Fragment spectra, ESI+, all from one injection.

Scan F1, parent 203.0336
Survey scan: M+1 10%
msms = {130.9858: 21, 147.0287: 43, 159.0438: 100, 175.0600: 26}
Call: Best ion formula, uncertain: C11H7O4+. Estimated probability 0.89. It comes off at 87.4 min. Collision energy 35.
Peaks: 159.0438: C10H7O2+ (CO2 lost)
Ranked candidates for C11H6O4 [M+H]+: Bergaptol, O=c1ccc2c(O)c3ccoc3cc2o1: 0.26; none of these: 0.74

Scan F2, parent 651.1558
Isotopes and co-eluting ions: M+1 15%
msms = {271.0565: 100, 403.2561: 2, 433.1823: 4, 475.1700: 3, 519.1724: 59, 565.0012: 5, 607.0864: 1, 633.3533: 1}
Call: Formula candidates: C21H37N2O17P2+ 0.20. It comes off at 87.4 min. Collision energy 35.

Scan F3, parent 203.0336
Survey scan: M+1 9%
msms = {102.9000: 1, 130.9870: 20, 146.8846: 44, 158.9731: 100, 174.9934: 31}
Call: Reads as inorganic or metal-containing ion. Estimated probability 0.65. It comes off at 87.4 min. Collision energy 35.

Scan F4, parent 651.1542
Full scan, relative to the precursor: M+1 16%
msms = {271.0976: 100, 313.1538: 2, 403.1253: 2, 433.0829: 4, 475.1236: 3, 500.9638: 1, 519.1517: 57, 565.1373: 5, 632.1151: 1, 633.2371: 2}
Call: Formula candidates: C27H32NaO17+ 0.11. It comes off at 87.4 min. Collision energy 35.

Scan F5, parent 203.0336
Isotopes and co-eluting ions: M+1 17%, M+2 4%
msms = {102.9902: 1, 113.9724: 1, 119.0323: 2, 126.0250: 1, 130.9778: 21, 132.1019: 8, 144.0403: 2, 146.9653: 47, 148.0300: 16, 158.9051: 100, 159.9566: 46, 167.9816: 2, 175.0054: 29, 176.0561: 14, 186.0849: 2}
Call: Best ion formula, uncertain: C11H7O4+. This scan alone may not settle the call. Much of the strong signal is not assigned to this ion. It comes off at 87.5 min. Collision energy 35.

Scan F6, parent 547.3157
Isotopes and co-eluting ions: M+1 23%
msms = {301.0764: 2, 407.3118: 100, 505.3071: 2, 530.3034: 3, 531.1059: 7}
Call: Formula candidates: C34H44FN2OS+ 0.23. It comes off at 87.7 min. Collision energy 35.

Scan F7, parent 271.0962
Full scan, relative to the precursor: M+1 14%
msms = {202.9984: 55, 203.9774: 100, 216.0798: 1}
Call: Ion formula C16H15O4+; adduct and structure open. This scan alone may not settle the call. Much of the strong signal is not assigned to this ion. It comes off at 87.8 min. Collision energy 35.

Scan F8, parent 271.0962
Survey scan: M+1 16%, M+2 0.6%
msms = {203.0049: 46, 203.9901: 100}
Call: Ion formula C16H15O4+; adduct and structure open. This scan alone may not settle the call. Much of the strong signal is not assigned to this ion. It comes off at 87.8 min. Collision energy 35.

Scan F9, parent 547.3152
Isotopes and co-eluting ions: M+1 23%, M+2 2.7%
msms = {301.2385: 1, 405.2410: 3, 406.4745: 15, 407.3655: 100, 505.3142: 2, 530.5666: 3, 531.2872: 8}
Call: Formula candidates: C24H53O9P2+ 0.34; C29H49NaO6P+ 0.17; C26H53KO7P+ 0.09. It comes off at 87.8 min. Collision energy 35.

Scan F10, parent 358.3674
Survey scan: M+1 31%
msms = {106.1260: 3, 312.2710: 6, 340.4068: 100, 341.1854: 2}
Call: Best ion formula, uncertain: C22H48NO2+. This scan alone may not settle the call. Much of the strong signal is not assigned to this ion. It comes off at 87.9 min. Collision energy 35.

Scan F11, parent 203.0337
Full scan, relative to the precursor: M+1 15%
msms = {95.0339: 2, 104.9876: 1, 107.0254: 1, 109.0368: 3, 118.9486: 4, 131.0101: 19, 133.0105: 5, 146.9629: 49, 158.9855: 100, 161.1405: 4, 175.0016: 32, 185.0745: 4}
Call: Reads as inorganic or metal-containing ion. This scan alone may not settle the call. Estimated probability 0.78. It comes off at 87.9 min. Collision energy 35.

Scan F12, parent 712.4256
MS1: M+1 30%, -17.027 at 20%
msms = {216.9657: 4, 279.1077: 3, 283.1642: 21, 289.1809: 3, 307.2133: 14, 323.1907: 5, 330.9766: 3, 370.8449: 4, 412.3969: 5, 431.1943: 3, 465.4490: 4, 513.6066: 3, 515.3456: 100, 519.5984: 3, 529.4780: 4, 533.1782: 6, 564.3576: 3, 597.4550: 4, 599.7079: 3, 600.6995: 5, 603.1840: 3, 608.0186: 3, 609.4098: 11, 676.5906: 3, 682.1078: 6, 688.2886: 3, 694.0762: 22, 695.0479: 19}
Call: Best ion formula, uncertain: C37H62NO12+. Estimated probability 0.54. It comes off at 88.0 min. Collision energy 35.
Peaks: 515.3456: C27H49NO8+•; 307.2133: C18H29NO3+•

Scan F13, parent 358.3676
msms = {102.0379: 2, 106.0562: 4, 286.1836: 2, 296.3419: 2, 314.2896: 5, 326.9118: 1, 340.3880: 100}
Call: Best ion formula, uncertain: C22H48NO2+. Much of the strong signal is not assigned to this ion. It comes off at 88.0 min. Collision energy 35.

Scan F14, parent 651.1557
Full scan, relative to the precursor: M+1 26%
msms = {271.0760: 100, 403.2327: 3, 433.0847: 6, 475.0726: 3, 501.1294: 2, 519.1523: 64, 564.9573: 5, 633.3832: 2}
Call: Formula candidates: C21H37N2O17P2+ 0.42. It comes off at 88.3 min. Collision energy 35.

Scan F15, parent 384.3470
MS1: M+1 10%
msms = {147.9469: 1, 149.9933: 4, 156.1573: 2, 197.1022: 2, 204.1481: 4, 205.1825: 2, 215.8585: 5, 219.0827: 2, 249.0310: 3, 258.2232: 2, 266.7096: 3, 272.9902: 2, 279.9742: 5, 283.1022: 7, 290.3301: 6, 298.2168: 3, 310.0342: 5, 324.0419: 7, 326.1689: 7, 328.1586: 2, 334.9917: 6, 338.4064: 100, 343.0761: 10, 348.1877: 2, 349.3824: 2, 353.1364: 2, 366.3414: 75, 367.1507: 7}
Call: Best ion formula, uncertain: C23H46NO3+. Much of the strong signal is not assigned to this ion. It comes off at 88.4 min. Collision energy 35.

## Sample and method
Listed for the study as a whole: Petroselinum crispum, blank sample
Mass spectrometer: LTQ-FT (Thermo Fisher Scientific)
This injection: cultivar: Paramount; treatment: greenhouse grown, 15N labeled; organism: Petroselinum crispum; tissue: shoot
Dataset: LC-MS analysis of parsley
